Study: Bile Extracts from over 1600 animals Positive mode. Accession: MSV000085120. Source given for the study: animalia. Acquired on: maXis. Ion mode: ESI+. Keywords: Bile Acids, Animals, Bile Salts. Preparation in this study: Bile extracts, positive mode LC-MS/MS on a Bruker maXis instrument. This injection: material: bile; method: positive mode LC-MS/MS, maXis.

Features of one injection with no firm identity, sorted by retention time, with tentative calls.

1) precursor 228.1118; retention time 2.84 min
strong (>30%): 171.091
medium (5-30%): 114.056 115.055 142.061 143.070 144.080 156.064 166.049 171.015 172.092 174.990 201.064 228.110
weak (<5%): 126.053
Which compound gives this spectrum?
Formula candidates: C13H14N3O+ (score 0.11, explains 34%). By mass alone: 171.091 C11H11N2+, 144.080 C10H10N+.

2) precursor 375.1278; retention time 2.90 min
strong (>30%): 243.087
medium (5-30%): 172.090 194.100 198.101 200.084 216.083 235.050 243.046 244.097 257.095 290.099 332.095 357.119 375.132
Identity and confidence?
Likely formula C17H18N4O6 ([M+H]+, ion C17H19N4O6+). A better scan would help confirm this. Confidence 0.71.
Possible structures for C17H18N4O6 [M+H]+ (probability): 15% 1-(a-ribofuranosyl)-lumichrome, Cc1cc2nc3c(=O)[nH]c(=O)n(C4OC(CO)C(O)C4O)c3nc2cc1C; 7% Vitamin B2 aldehyde, Cc1cc2nc3c(=O)[nH]c(=O)nc-3n(CC(O)C(O)C(O)C=O)c2cc1C; 3% Cc1cc2nc3c(=O)n(C4OC(CO)C(O)C4O)c(=O)nc-3[nH]c2cc1C (in silico); 75% something else
Assigned peaks: 375.132: C17H19N4O6+ precursor; 357.119: C17H17N4O5+ loss of H2O; 244.097: C14H14NO3+; 243.087: C12H11N4O2+; 198.101: C12H12N3+

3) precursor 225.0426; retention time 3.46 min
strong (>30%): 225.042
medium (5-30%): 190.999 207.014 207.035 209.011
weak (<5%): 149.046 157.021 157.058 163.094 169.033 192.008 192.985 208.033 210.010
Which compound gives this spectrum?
Unknown.

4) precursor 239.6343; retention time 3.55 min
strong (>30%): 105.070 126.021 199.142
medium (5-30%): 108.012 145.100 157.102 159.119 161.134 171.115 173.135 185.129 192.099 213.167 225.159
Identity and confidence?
No confident match or formula.

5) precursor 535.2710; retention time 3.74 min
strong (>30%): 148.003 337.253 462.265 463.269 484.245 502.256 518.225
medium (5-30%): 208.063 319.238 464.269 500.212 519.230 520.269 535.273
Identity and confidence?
Best ion formula, uncertain: C27H44NaO7S+. Another ion of the same compound would help confirm this.

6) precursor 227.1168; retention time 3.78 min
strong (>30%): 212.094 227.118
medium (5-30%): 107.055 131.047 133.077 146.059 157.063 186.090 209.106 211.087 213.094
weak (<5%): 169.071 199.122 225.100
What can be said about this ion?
The ion is C14H15N2O+.

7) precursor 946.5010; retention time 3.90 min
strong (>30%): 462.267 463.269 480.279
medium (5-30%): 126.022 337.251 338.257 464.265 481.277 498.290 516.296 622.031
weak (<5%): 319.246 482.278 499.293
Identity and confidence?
Best ion formula, uncertain: C47H77O19+. The selected precursor is its M+1 isotope peak. Confidence 0.68.

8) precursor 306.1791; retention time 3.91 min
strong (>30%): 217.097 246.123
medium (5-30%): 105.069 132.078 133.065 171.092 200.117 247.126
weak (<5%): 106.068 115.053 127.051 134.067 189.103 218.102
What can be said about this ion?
Likely formula C16H23N3O3 ([M+H]+, ion C16H24N3O3+). Confidence 0.89.
Assigned peaks: 246.123: C13H16N3O2+ loss of C3H8O; 217.097: C12H13N2O2+ loss of C4H11NO; 200.117: C12H14N3+; 133.065: C9H9O+; 105.069: C8H9+

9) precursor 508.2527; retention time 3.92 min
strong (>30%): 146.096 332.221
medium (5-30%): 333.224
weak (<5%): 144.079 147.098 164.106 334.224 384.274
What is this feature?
Best ion formula, uncertain: C26H38NO9+. Confidence 0.66.
Assigned peaks: 332.221: C20H30NO3+; 146.096: C10H12N+

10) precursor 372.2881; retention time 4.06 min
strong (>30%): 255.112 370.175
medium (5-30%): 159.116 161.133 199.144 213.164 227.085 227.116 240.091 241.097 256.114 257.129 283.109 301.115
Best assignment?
The ion is C24H38NO2+. Another ion of the same compound would help confirm this. Much of the strong signal is not assigned to this ion.

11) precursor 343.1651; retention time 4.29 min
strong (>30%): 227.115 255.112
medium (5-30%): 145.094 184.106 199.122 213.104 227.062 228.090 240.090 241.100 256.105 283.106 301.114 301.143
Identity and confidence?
Likely formula C19H22N2O4 ([M+H]+, ion C19H23N2O4+). Confidence 0.77.
Assigned peaks: 301.143: C18H21O4+ loss of CH2N2; 283.106: C16H15N2O3+ loss of C3H8O; 255.112: C15H15N2O2+ loss of C4H8O2; 240.090: C14H12N2O2+•; 227.115: C11H17NO4+•; 199.122: C13H15N2+

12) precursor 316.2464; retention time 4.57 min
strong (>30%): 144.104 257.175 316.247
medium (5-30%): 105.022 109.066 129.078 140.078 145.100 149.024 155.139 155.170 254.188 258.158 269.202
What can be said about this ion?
The ion is C17H34NO4+.

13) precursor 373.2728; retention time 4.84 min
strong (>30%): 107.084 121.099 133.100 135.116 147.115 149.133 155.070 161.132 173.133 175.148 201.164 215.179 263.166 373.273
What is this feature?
Best ion formula, uncertain: C24H37O3+. A better scan would help confirm this. Confidence 0.88.
Assigned peaks: 373.273: C24H37O3+ precursor; 215.179: C16H23+; 201.164: C15H21+; 175.148: C13H19+; 173.133: C13H17+; 161.132: C12H17+; 155.070: C8H11O3+; 135.116: C10H15+; 133.100: C10H13+

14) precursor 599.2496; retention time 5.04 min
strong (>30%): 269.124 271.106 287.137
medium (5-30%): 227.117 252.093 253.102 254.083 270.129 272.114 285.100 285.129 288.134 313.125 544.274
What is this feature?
Likely formula C33H34N4O7 ([M+H]+, ion C33H35N4O7+). Likely class: Tetrapyrroles and derivatives. A better scan would help confirm this. Confidence 0.90.
Possible structures for C33H34N4O7 [M+H]+ (probability): 36% C=CC1=C(C)C(=Cc2[nH]c(C(=O)c3[nH]c(C=C4NC(=O)C(C)=C4C=C)c(C)c3CCC(=O)O)c(CCC(=O)O)c2C)NC1=O; 64% something else
Assigned peaks: 288.134: C15H18N3O3+; 287.137: C16H19N2O3+; 272.114: C15H16N2O3+•; 271.106: C15H15N2O3+; 269.124: C11H17N4O4+; 254.083: C18H10N2+•; 227.117: C14H15N2O+

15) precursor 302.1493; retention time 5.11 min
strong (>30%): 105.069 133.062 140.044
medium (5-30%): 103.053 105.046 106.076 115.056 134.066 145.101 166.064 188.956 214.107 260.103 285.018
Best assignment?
Best ion formula, uncertain: C16H20N3O3+. Confidence 0.56.
Assigned peaks: 260.103: C13H14N3O3+ loss of C3H6; 166.064: C12H8N+; 145.101: C11H13+; 140.044: C5H6N3O2+; 133.062: C7H7N3+•; 105.069: C8H9+
